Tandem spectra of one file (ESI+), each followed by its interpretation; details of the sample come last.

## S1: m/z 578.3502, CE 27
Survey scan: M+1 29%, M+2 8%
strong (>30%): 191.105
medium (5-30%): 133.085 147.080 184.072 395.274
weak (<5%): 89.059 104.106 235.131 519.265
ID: Ranked ion formulas (unconfirmed): C28H52NO11+ (score 0.37, explains 100%); C28H53NO9P+ (score 0.09, explains 100%). RT 1.0 min.

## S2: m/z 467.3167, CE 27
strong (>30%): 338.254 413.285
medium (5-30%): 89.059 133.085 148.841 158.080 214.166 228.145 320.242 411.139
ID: [M+H]+ of C26H43NO6; a weak lead is glycocholic acid, CC(CCC(=O)NCC(=O)O)C1CCC2C3C(O)CC4CC(O)CCC4(C)C3CC(O)C12C or something close to it. The selected precursor is its M+1 isotope peak. Confidence 0.60. The spectrum may be mixed. RT 1.0 min.

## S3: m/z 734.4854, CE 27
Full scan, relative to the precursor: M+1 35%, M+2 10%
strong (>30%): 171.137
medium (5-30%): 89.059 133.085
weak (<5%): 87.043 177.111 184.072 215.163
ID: Likely CCCCCCCC(=O)OCCOCCOCCOCCOCCOCCOCCOCCOCCOCCOCCOCCOCCO (C34H68O15, [M+NH4]+). Class: Fatty Acyls. Confidence 0.73. RT 1.0 min.
Chance of each structure for C34H68O15 [M+NH4]+: CCCCCCCC(=O)OCCOCCOCCOCCOCCOCCOCCOCCOCCOCCOCCOCCOCCO: 0.73 | CCCCC(CC)C(=O)OCCOCCOCCOCCOCCOCCOCCOCCOCCOCCOCCOCCOCCO: 0.04 | other: 0.23
Peaks: 89.059 = C4H9O2+ | 133.085 = C6H13O3+ | 171.137 = C10H19O2+

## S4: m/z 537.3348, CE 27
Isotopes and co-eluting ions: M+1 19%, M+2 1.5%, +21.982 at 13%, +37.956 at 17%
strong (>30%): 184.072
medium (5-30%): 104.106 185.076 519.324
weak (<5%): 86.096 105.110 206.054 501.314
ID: A weak lead: LPC 18:2;O, C26H50NO8P, [M+H]+. The selected precursor is its M+1 isotope peak. Confidence 0.50. RT 1.0 min.

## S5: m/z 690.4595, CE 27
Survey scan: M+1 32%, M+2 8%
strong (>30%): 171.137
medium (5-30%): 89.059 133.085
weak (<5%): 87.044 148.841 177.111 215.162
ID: Likely CCCCCCCC(=O)OCCOCCOCCOCCOCCOCCOCCOCCOCCOCCOCCOCCO (C32H64O14, [M+NH4]+). Class: Fatty Acyls. Confidence 0.76. RT 1.0 min.
Chance of each structure for C32H64O14 [M+NH4]+: CCCCCCCC(=O)OCCOCCOCCOCCOCCOCCOCCOCCOCCOCCOCCOCCO: 0.76 | other: 0.24
Peaks: 89.059 = C4H9O2+ | 133.085 = C6H13O3+ | 171.137 = C10H19O2+

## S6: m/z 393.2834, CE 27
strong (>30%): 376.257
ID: Tentative composition C21H37N4O3+. Another ion of the same compound would help confirm this. Confidence 0.72. The spectrum may be mixed. RT 1.0 min.
Peaks: 376.257 = C21H34N3O3+

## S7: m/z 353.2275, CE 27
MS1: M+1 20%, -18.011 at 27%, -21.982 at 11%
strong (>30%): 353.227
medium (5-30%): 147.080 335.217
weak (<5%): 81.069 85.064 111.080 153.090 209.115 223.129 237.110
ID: Tentative composition C18H34NaO5+. Another ion of the same compound would help confirm this. Confidence 0.51. RT 1.0 min.
Peaks: 81.069 = C6H9+ | 85.064 = C5H9O+ | 111.080 = C7H11O+ | 147.080 = C10H11O+ | 153.090 = C9H13O2+ | 209.115 = C10H18NaO3+ | 223.129 = C11H20NaO3+ | 237.110 = C11H18NaO4+ | 335.217 = C18H32NaO4+ | 353.227 = precursor

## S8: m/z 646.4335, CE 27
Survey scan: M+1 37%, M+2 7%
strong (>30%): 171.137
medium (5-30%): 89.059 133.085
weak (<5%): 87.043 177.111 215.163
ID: Likely CCCCCCCC(=O)OCCOCCOCCOCCOCCOCCOCCOCCOCCOCCOCCO (C30H60O13, [M+NH4]+). Class: Fatty Acyls. Confidence 0.73. RT 1.0 min.
Chance of each structure for C30H60O13 [M+NH4]+: CCCCCCCC(=O)OCCOCCOCCOCCOCCOCCOCCOCCOCCOCCOCCO: 0.73 | CCCCC(CC)C(=O)OCCOCCOCCOCCOCCOCCOCCOCCOCCOCCOCCO: 0.07 | other: 0.20
Peaks: 89.059 = C4H9O2+ | 133.085 = C6H13O3+ | 171.137 = C10H19O2+

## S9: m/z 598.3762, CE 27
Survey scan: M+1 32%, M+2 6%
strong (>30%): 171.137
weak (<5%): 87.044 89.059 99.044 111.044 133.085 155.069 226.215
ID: Ranked ion formulas (unconfirmed): C35H52NO7+ (score 0.13, explains 100%); C28H56NO12+ (score 0.10, explains 100%). RT 1.0 min.

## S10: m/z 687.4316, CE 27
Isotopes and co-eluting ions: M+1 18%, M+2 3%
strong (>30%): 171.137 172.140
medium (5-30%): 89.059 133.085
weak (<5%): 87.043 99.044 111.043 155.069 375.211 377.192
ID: Ion C32H64NO14+, likely [M+NH4]+ of C32H60O14; structure open. The selected precursor is its M+1 isotope peak. Confidence 0.82. RT 1.1 min.

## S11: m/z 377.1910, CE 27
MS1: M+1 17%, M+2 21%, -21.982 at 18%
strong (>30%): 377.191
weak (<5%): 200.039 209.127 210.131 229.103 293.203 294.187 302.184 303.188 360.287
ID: Precursor loses C2H2O3 to 303.188. RT 1.1 min.

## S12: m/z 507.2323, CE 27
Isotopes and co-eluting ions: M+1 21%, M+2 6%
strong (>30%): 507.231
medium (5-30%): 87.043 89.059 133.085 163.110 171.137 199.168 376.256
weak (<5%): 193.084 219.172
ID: Small ions: 89.059 C4H9O2+, 87.043 C4H7O2+. Often a marker: 89.059 (polyethylene glycol unit); isomers are possible. RT 1.1 min.

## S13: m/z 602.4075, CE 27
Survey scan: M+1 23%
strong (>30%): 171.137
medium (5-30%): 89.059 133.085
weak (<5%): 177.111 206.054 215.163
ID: [M+NH4]+ of C28H56O12; best candidate, uncertain: CCCCCCCC(=O)OCCOCCOCCOCCOCCOCCOCCOCCOCCOCCO. Confidence 0.59. RT 1.1 min.
Chance of each structure for C28H56O12 [M+NH4]+: CCCCCCCC(=O)OCCOCCOCCOCCOCCOCCOCCOCCOCCOCCO: 0.59 | CCCCC(CC)C(=O)OCCOCCOCCOCCOCCOCCOCCOCCOCCOCCO: 0.19 | other: 0.22
Peaks: 89.059 = C4H9O2+ | 133.085 = C6H13O3+ | 171.137 = C10H19O2+

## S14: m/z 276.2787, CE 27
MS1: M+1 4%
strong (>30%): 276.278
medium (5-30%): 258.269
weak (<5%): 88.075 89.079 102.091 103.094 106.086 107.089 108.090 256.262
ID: Precursor loses H2O to 258.269. RT 1.1 min.

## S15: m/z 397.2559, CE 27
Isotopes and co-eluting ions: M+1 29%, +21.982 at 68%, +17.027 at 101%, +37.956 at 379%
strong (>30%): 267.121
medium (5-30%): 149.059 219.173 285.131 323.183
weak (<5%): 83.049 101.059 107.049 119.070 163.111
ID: Likely CC(C)(C)c1cc(CCC(=O)OCC(CO)(CO)CO)cc(C(C)(C)C)c1O (C22H36O6, [M+H]+). Confidence 0.74. RT 1.1 min.
Chance of each structure for C22H36O6 [M+H]+: CC(C)(C)c1cc(CCC(=O)OCC(CO)(CO)CO)cc(C(C)(C)C)c1O: 0.74 | other: 0.26
Peaks: 101.059 = C5H9O2+ | 107.049 = C7H7O+ hydroxybenzyl | 119.070 = C5H11O3+ | 149.059 = C9H9O2+ | 163.111 = C11H15O+ | 219.173 = C15H23O+ | 267.121 = C14H19O5+ | 285.131 = C14H21O6+ | 323.183 = C18H27O5+

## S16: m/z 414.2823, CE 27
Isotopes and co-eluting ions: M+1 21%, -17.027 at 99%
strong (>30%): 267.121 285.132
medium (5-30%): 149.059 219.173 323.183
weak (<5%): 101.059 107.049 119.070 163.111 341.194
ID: Ion formula C22H40NO6+; adduct and structure open. Much of the strong signal is not assigned to this ion. RT 1.1 min.

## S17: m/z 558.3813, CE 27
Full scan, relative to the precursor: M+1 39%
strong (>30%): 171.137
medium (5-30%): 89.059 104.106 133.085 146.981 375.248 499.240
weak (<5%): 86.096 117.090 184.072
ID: [M+NH4]+ of C26H52O11; best candidate, uncertain: CCCCCCCC(=O)OCCOCCOCCOCCOCCOCCOCCOCCOCCO. Confidence 0.70. RT 1.1 min.
Chance of each structure for C26H52O11 [M+NH4]+: CCCCCCCC(=O)OCCOCCOCCOCCOCCOCCOCCOCCOCCO: 0.70 | CCCCC(CC)C(=O)OCCOCCOCCOCCOCCOCCOCCOCCOCCO: 0.05 | other: 0.25
Peaks: 89.059 = C4H9O2+ | 133.085 = C6H13O3+ | 171.137 = C10H19O2+

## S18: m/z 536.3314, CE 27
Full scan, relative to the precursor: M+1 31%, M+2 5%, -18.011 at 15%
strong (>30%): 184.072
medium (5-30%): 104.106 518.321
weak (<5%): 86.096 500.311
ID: A weak lead: LPC 18:2;O, C26H50NO8P, [M+H]+. Confidence 0.94. RT 1.1 min.
Peaks: 104.106 = C5H14NO+ | 184.072 = C5H15NO4P+ | 518.321 = C26H49NO7P+

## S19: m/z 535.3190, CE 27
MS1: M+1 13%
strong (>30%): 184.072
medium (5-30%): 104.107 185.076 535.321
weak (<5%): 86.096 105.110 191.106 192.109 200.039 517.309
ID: Probably PC 18:2, C26H48NO8P, as [M+H]+. The selected precursor is its M+1 isotope peak. Confidence 0.80. RT 1.1 min.

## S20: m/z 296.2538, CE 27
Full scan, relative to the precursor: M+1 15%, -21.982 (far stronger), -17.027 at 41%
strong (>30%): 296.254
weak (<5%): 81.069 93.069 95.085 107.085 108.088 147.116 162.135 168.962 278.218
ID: No confident match or formula. RT 1.1 min.

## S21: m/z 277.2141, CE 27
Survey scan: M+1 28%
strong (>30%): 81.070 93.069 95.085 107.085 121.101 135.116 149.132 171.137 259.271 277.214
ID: Tentative composition C18H29O2+. Confidence 0.80. RT 1.1 min.
Peaks: 81.070 = C6H9+ | 93.069 = C7H9+ | 95.085 = C7H11+ | 107.085 = C8H11+ | 121.101 = C9H13+ | 135.116 = C10H15+ | 149.132 = C11H17+ | 171.137 = C10H19O2+ | 277.214 = precursor

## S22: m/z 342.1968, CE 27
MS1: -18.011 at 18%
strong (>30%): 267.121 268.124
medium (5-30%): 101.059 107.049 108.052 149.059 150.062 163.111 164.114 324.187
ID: Precursor loses H2O to 324.187. RT 1.1 min.

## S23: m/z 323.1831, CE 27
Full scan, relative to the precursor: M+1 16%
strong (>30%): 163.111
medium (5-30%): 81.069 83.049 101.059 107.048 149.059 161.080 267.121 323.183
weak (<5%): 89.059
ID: Tentative composition C18H27O5+. The call may need more than this one scan. Confidence 0.67. RT 1.2 min.
Peaks: 81.069 = C6H9+ | 83.049 = C5H7O+ | 101.059 = C5H9O2+ | 107.048 = C7H7O+ | 149.059 = C9H9O2+ | 161.080 = C7H13O4+ | 163.111 = C11H15O+ | 267.121 = C14H19O5+ | 323.183 = precursor

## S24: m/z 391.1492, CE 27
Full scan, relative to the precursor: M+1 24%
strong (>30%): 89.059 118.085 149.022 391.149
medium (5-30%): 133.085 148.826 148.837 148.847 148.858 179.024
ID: Tentative composition C22H24NaO5+. Another ion of the same compound would help confirm this. RT 1.2 min.

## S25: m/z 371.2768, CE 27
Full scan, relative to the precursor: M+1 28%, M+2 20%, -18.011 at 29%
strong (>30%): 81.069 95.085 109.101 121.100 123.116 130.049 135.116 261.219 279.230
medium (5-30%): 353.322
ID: Tentative composition C21H39O5+. Confidence 0.77. RT 1.2 min.
Peaks: 81.069 = C6H9+ | 95.085 = C7H11+ | 109.101 = C8H13+ | 121.100 = C9H13+ | 123.116 = C9H15+ | 135.116 = C10H15+ | 261.219 = C18H29O+ | 279.230 = C18H31O2+

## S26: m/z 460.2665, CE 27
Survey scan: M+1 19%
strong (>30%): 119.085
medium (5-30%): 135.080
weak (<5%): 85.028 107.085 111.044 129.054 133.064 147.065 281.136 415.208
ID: Small ions: 119.085 C9H11+. Ranked ion formulas (unconfirmed): C19H43NO9P+ (score 0.29, explains 84%); C21H38N3O8+ (score 0.12, explains 84%). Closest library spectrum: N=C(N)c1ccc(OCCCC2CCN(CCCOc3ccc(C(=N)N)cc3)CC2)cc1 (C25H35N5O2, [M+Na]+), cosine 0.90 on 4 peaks; too weak to name it. RT 1.2 min.

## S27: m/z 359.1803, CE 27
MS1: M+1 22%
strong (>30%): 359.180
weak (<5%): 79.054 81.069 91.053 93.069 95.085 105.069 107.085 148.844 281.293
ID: Tentative composition C16H27N2O7+. The call may need more than this one scan. Confidence 0.64. RT 1.2 min.
Peaks: 79.054 = C6H7+ | 81.069 = C6H9+ | 91.053 = C7H7+ | 93.069 = C7H9+ | 95.085 = C7H11+ | 105.069 = C8H9+ | 107.085 = C8H11+ | 359.180 = precursor

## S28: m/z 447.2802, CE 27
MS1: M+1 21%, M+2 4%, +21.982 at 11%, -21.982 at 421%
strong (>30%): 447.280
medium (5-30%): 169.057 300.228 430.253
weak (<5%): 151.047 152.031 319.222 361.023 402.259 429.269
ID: Tentative composition C23H40N2NaO5+. Another ion of the same compound would help confirm this. Confidence 0.68. RT 1.3 min.
Peaks: 151.047 = C5H8N2NaO2+ | 152.031 = C5H7NNaO3+ | 169.057 = C5H10N2NaO3+ | 300.228 = C18H31NNaO+ | 402.259 = C22H37NNaO4+ | 429.269 = C23H38N2NaO4+ | 430.253 = C23H37NNaO5+ | 447.280 = precursor

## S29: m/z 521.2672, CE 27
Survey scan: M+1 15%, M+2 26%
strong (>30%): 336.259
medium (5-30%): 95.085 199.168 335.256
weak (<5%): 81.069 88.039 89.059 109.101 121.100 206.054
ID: Tentative composition C24H43NO9P+. The selected precursor is its M+1 isotope peak. RT 1.3 min.

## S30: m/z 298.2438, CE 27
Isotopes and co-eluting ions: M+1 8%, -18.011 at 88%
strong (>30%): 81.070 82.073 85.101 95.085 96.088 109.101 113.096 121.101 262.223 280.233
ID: Tentative composition C18H33O3+. The selected precursor is its M+1 isotope peak. Confidence 0.64. RT 1.3 min.

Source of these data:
Species: Helicoverpa armigera
Mass spectrometer: Thermo Fusion Tribrid Orbitrap
Run details: method: positive mode; treatment: artificial diet with rCanPI-7 protease inhibitor; time: mid response (12-24 h); medium: artificial diet; material: whole larvae; chromatography: Reversed phase; ACQUITY UPLC HSS T3 (100 x 2.1mm,1.8um)
Study: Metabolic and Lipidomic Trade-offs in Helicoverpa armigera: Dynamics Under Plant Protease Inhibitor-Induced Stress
